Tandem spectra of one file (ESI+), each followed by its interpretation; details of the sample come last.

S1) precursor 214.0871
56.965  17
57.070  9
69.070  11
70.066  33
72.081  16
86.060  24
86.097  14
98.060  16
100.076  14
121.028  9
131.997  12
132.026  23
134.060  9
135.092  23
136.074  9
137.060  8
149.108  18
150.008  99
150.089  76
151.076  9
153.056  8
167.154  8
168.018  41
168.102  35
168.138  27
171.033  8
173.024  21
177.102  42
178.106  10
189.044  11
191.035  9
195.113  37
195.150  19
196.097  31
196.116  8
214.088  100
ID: Tentative composition C8H17NNaO2S+. This ion alone may not settle the call. Eluted at 59 s.

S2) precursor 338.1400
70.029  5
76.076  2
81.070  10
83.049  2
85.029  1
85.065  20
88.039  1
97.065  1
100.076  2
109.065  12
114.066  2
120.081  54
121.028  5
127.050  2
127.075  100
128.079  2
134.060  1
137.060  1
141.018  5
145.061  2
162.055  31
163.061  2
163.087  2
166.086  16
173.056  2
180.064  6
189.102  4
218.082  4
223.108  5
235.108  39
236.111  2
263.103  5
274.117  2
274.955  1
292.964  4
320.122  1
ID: Small ions: 120.081 C8H10N+, 85.065 C5H9O+, 81.070 C6H9+. Eluted at 61 s.

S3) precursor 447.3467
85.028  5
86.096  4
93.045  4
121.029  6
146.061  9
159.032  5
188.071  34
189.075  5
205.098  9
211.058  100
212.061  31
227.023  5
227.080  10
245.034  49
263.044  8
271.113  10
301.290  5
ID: Tentative composition C28H47O4+. This scan alone may not settle the call. Some main peaks are unassigned, so the spectrum may be mixed. Eluted at 61 s.

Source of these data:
Species: Homo sapiens
Mass spectrometer: Q Exactive
Study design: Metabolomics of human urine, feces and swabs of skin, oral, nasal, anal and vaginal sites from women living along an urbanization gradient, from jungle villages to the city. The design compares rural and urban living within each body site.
Extract: methanol
Material: urine
Method: C18 positive ESI, Q Exactive
Clinical group: healthy
Project: Amerindians UrbanizationGradient
Tags: feces, urine, skin, urban
MassIVE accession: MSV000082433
